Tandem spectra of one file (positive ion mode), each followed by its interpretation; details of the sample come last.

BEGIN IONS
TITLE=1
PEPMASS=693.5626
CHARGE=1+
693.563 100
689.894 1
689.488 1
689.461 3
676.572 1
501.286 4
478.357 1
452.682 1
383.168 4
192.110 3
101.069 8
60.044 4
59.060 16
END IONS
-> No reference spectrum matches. Formula: undetermined. By mass alone: 60.044 C2H6NO+, 59.060 C2H7N2+. Observed at 981 s.

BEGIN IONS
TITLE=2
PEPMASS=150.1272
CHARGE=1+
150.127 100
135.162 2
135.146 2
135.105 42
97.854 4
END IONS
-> Best ion formula, uncertain: C10H16N+. Observed at 1030 s.

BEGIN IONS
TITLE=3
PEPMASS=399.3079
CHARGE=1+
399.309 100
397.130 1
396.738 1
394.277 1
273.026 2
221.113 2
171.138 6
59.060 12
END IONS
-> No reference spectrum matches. Formula: undetermined. By mass alone: 171.138 C10H19O2+, 59.060 C2H7N2+. Observed at 1100 s.

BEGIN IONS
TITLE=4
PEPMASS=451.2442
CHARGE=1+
307.152 38 C15H24NaO5+
238.135 73 C17H18O+•
129.987 100
108.003 5
107.982 10
107.968 69
106.063 65
END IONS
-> Best ion formula, uncertain: C26H36NaO5+. This scan alone may not settle the call. Observed at 1075 s.
Ranked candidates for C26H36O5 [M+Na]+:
  Dicirenone, CC(C)OC(=O)C1CC2=CC(=O)CCC2(C)C2CCC3(C)C(CCC34CCC(=O)O4)C12, p=0.13
  none of these, p=0.87

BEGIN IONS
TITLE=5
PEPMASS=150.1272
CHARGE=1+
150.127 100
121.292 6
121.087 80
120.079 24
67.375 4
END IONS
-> Ion formula C10H16N+; adduct and structure open. This scan alone may not settle the call. Much of the strong signal is not assigned to this ion. Observed at 957 s.

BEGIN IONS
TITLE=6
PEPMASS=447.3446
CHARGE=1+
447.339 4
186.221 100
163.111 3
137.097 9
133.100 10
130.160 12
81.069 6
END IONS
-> Ion formula C26H48NaO4+; adduct and structure open. This ion alone may not settle the call. Much of the strong signal is not assigned to this ion. Observed at 921 s.

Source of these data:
Species: Aspergillus section Flavi
MS platform: Agilent Quadrupole Time-of-Flight LC/MS
Study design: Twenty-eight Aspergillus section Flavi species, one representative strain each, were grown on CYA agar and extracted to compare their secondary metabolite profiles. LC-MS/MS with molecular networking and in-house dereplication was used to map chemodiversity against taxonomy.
This injection: medium: Czapek yeast agar (CYA); time: 7 days; material: agar culture plugs; extract: isopropanol:ethyl acetate (1:3) with 1% formic acid
Title: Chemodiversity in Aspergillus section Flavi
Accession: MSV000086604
